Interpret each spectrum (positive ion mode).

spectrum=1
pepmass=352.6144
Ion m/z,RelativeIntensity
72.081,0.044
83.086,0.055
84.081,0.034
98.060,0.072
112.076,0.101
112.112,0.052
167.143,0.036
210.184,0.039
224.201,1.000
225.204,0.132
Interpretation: By mass alone: 112.112 C7H14N+, 83.086 C6H11+. Formula: undetermined. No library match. RT = 409 s

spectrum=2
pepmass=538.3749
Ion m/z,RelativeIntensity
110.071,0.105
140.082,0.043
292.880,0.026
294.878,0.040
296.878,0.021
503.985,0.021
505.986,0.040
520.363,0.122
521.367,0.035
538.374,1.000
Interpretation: Losses from the precursor: H2O to 520.363. Candidate ion formulas, none certain: C30H52NO7+ (score 0.79, explains 67%). Top candidate: [M+H]+ of C30H51NO7. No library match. RT = 414 s

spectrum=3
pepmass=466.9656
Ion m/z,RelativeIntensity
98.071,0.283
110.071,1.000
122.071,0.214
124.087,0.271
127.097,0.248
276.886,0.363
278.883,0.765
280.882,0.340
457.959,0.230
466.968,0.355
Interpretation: Formula: undetermined. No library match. RT = 419 s

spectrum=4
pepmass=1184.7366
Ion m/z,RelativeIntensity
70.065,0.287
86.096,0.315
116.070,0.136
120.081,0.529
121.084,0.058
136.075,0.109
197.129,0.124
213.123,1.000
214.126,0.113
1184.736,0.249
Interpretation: By mass alone: 120.081 C8H10N+, 116.070 C5H10NO2+, 86.096 C5H12N+, 70.065 C4H8N+. Often a marker: 120.081 (phenylalanine immonium), 86.096 (leucine or isoleucine immonium), 70.065 (proline immonium); isomers are possible. Formula: undetermined. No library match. RT = 404 s

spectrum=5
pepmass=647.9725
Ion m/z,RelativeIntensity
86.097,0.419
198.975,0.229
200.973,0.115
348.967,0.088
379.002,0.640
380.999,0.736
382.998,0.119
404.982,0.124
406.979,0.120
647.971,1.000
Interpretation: [M+H]+ of C23H28Br3N3O4; best candidate, uncertain: Aplysamine-2, COc1ccc(CC(=NO)C(=O)NCCc2cc(Br)c(OCCCN(C)C)c(Br)c2)cc1Br. RT = 448 s.
Peak assignments: m/z 86.097 C5H12N+ | m/z 198.975 C8H8BrO+ | m/z 379.002 C13H21Br2N2O+ | m/z 647.971 C23H29Br3N3O4+ precursor
Candidates for C23H28Br3N3O4 [M+H]+, with the chance of each: Aplysamine-2, COc1ccc(CC(=NO)C(=O)NCCc2cc(Br)c(OCCCN(C)C)c(Br)c2)cc1Br 0.63 | other 0.37

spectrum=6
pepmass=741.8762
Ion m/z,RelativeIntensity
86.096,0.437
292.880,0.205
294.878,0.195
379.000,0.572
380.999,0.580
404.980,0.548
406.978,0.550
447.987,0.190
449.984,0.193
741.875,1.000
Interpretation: By mass alone: 86.096 C5H12N+. Often a marker: 86.096 (leucine or isoleucine immonium); isomers are possible. Formula: undetermined. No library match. RT = 421 s

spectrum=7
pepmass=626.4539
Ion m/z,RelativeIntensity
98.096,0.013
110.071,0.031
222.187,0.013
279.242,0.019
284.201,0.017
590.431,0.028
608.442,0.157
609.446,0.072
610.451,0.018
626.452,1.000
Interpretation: Likely formula C37H59N3O5 ([M+H]+, ion C37H60N3O5+). RT = 456 s.
Peak assignments: m/z 98.096 C6H12N+ | m/z 110.071 C5H8N3+ | m/z 222.187 C14H24NO+ | m/z 279.242 C17H31N2O+ | m/z 284.201 C19H26NO+ | m/z 590.431 C37H56N3O3+ loss of 2 H2O | m/z 608.442 C37H58N3O4+ loss of H2O | m/z 626.452 C37H60N3O5+ precursor
Candidates for C37H59N3O5 [M+H]+, with the chance of each: CCCCCC1C=CC(CCCCCC(C(=O)O)C(O)CCC2(O)CC(CC3=CCNC(N)=C3)CC2CC2=NC=CC2)C(O)C1 (in silico) 0.14 | CCCCCC1C=CC(CCCCCC(C(=O)O)C(O)C2C=CC3C(Cc4ccnc(N)c4)C(CNCC)CC3(O)C2)C(O)C1 0.03 | other 0.83

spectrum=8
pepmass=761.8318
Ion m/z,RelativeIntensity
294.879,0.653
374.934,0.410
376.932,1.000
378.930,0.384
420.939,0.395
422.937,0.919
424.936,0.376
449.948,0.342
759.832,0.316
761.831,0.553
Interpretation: Formula: undetermined. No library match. RT = 404 s

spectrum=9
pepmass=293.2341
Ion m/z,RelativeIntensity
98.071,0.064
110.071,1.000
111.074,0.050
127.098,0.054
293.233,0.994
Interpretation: Likely formula C16H28N4O ([M+H]+, ion C16H29N4O+). RT = 414 s.
Peak assignments: m/z 98.071 C4H8N3+ | m/z 110.071 C5H8N3+ | m/z 127.098 C5H11N4+ | m/z 293.233 C16H29N4O+ precursor

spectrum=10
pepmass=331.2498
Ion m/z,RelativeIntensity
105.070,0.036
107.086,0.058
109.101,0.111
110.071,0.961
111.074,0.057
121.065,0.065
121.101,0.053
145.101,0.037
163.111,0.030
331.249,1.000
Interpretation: By mass alone: 109.101 C8H13+, 107.086 C8H11+. Candidate ion formulas, none certain: C19H31N4O+ (score 0.48, explains 94%); C18H35O5+ (score 0.18, explains 91%). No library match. RT = 461 s

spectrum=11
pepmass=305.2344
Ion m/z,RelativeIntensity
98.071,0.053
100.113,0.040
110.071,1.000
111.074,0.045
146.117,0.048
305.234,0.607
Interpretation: Candidate ion formulas, none certain: C17H29N4O+ (score 0.48, explains 90%). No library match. RT = 457 s

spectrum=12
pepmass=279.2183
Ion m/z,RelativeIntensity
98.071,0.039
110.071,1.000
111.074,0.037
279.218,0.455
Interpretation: Candidate ion formulas, none certain: C15H27N4O+ (score 0.32, explains 88%). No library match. RT = 412 s

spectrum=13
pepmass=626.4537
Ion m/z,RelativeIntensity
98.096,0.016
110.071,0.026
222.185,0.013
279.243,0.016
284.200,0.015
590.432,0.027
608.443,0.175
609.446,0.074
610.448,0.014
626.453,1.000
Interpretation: Likely formula C37H59N3O5 ([M+H]+, ion C37H60N3O5+). RT = 455 s.
Peak assignments: m/z 98.096 C6H12N+ | m/z 110.071 C5H8N3+ | m/z 222.185 C14H24NO+ | m/z 279.243 C17H31N2O+ | m/z 284.200 C19H26NO+ | m/z 590.432 C37H56N3O3+ loss of 2 H2O | m/z 608.443 C37H58N3O4+ loss of H2O | m/z 626.453 C37H60N3O5+ precursor
Candidates for C37H59N3O5 [M+H]+, with the chance of each: CCCCCC1C=CC(CCCCCC(C(=O)O)C(O)CCC2(O)CC(CC3=CCNC(N)=C3)CC2CC2=NC=CC2)C(O)C1 (in silico) 0.14 | CCCCCC1C=CC(CCCCCC(C(=O)O)C(O)C2C=CC3C(Cc4ccnc(N)c4)C(CNCC)CC3(O)C2)C(O)C1 0.03 | other 0.83

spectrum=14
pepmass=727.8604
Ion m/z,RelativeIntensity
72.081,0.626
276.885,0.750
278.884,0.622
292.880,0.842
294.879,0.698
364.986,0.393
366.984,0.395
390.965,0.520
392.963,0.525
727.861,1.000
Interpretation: By mass alone: 72.081 C4H10N+. Formula: undetermined. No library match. RT = 422 s

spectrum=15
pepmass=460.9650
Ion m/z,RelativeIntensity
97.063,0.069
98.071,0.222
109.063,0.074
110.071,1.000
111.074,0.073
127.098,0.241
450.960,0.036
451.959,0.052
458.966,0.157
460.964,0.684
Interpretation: Likely inorganic or metal-containing ion. A better scan would help confirm this. RT = 402 s

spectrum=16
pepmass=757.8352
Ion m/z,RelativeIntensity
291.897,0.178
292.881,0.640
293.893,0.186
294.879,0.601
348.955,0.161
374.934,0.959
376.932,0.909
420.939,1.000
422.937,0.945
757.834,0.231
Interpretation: Formula: undetermined. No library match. RT = 409 s

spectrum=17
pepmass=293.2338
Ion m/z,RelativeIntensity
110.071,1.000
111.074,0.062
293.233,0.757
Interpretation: Likely formula C16H28N4O ([M+H]+, ion C16H29N4O+). RT = 432 s.
Peak assignments: m/z 110.071 C5H8N3+ | m/z 293.233 C16H29N4O+ precursor

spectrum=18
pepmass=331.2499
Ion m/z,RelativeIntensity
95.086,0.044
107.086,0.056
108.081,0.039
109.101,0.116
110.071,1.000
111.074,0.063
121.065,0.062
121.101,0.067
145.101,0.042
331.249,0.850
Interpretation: Candidate ion formulas, none certain: C19H31N4O+ (score 0.54, explains 94%); C18H35O5+ (score 0.18, explains 89%). Top candidate: [M+H]+ of C19H30N4O. Assuming C19H31N4O+: fragment formulas: 145.101 C11H13+, 121.101 C9H13+, 121.065 C8H9O+, 110.071 C5H8N3+, 109.101 C8H13+, 107.086 C8H11+, 95.086 C7H11+. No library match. RT = 465 s

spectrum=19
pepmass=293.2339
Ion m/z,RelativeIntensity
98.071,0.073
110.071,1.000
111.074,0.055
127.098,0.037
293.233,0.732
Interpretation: Likely formula C16H28N4O ([M+H]+, ion C16H29N4O+). RT = 415 s.
Peak assignments: m/z 98.071 C4H8N3+ | m/z 110.071 C5H8N3+ | m/z 293.233 C16H29N4O+ precursor

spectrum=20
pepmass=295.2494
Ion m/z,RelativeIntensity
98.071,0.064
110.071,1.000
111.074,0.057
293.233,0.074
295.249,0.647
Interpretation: Likely formula C16H30N4O ([M+H]+, ion C16H31N4O+). RT = 427 s.
Peak assignments: m/z 98.071 C4H8N3+ | m/z 110.071 C5H8N3+ | m/z 295.249 C16H31N4O+ precursor

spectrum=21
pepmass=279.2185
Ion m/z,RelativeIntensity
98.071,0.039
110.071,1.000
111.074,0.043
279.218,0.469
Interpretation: Candidate ion formulas, none certain: C15H27N4O+ (score 0.28, explains 87%). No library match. RT = 414 s

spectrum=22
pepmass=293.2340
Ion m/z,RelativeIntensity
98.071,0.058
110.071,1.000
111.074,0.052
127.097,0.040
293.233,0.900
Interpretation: Likely formula C16H28N4O ([M+H]+, ion C16H29N4O+). RT = 417 s.
Peak assignments: m/z 98.071 C4H8N3+ | m/z 110.071 C5H8N3+ | m/z 127.097 C5H11N4+ | m/z 293.233 C16H29N4O+ precursor

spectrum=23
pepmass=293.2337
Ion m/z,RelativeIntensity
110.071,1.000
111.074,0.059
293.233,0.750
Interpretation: Likely formula C16H28N4O ([M+H]+, ion C16H29N4O+). RT = 429 s.
Peak assignments: m/z 110.071 C5H8N3+ | m/z 293.233 C16H29N4O+ precursor

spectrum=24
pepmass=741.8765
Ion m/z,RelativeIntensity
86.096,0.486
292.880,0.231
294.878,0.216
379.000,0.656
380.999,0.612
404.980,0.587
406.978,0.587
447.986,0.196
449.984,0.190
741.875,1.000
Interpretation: By mass alone: 86.096 C5H12N+. Often a marker: 86.096 (leucine or isoleucine immonium); isomers are possible. Formula: undetermined. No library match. RT = 420 s

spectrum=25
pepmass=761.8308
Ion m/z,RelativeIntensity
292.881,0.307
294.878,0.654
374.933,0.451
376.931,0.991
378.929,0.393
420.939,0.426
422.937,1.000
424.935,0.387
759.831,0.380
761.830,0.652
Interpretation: Formula: undetermined. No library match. RT = 410 s

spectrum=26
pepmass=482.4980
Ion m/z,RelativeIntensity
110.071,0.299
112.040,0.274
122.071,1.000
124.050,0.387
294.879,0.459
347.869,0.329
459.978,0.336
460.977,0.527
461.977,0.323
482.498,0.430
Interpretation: By mass alone: 112.040 C5H6NO2+. Formula: undetermined. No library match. RT = 426 s

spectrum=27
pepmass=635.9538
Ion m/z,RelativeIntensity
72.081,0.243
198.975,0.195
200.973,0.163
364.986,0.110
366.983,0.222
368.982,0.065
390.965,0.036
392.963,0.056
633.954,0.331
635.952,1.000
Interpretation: Likely inorganic or metal-containing ion. RT = 431 s

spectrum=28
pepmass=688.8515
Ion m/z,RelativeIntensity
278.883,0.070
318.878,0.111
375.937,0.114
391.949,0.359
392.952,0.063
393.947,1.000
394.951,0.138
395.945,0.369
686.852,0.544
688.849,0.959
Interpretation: Likely inorganic or metal-containing ion. RT = 418 s

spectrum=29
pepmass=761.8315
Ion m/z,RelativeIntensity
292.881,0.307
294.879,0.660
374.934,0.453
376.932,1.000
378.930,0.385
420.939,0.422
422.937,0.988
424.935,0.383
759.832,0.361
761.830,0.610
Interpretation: Formula: undetermined. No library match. RT = 414 s

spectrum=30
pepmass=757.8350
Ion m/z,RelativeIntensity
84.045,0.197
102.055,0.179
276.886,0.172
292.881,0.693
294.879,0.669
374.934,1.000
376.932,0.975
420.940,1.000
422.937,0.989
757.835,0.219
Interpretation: By mass alone: 102.055 C4H8NO2+, 84.045 C4H6NO+. Often a marker: 84.045 (glutamate or glutamine fragment); isomers are possible. Formula: undetermined. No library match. RT = 407 s

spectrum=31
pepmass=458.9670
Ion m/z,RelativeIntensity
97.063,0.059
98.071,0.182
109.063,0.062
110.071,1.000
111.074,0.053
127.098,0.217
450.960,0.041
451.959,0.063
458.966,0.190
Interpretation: Likely formula C15H16Br2N4O3 ([M+H]+, ion C15H17Br2N4O3+). RT = 402 s.
Peak assignments: m/z 98.071 C4H8N3+ | m/z 110.071 C5H8N3+ | m/z 127.098 C5H11N4+ | m/z 458.966 C15H17Br2N4O3+ precursor
Candidates for C15H16Br2N4O3 [M+H]+, with the chance of each: COc1c(Br)cc(CC(=O)C(=O)NCCc2c[nH]c(N)n2)cc1Br (in silico) 0.13 | other 0.87

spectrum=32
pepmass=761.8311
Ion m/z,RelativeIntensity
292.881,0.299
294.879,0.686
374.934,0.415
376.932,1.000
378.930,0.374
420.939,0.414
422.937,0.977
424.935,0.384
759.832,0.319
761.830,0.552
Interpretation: Formula: undetermined. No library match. RT = 407 s

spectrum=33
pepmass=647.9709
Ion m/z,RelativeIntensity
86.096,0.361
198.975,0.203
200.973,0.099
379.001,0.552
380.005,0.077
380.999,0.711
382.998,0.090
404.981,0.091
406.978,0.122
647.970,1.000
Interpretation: [M+H]+ of C23H28Br3N3O4; best candidate, uncertain: Aplysamine-2, COc1ccc(CC(=NO)C(=O)NCCc2cc(Br)c(OCCCN(C)C)c(Br)c2)cc1Br. Likely class: Phenol ethers. RT = 433 s.
Peak assignments: m/z 86.096 C5H12N+ | m/z 198.975 C8H8BrO+ | m/z 379.001 C13H21Br2N2O+ | m/z 647.970 C23H29Br3N3O4+ precursor
Candidates for C23H28Br3N3O4 [M+H]+, with the chance of each: Aplysamine-2, COc1ccc(CC(=NO)C(=O)NCCc2cc(Br)c(OCCCN(C)C)c(Br)c2)cc1Br 0.63 | other 0.37

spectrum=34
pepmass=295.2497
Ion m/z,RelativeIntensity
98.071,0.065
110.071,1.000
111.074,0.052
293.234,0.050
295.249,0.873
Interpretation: Likely formula C16H30N4O ([M+H]+, ion C16H31N4O+). RT = 424 s.
Peak assignments: m/z 98.071 C4H8N3+ | m/z 110.071 C5H8N3+ | m/z 295.249 C16H31N4O+ precursor

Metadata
Sample origin: Pseudoceratina (sponge)
Sample metadata: method: C18 reversed phase, positive ESI, Bruker ImpactII Qq-TOF; setting: Solomon Islands; extract: dichloromethane-methanol (1:1); material: frozen sponge tissue
Project: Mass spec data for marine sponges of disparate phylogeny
Keywords: Marine sponge, Natural products
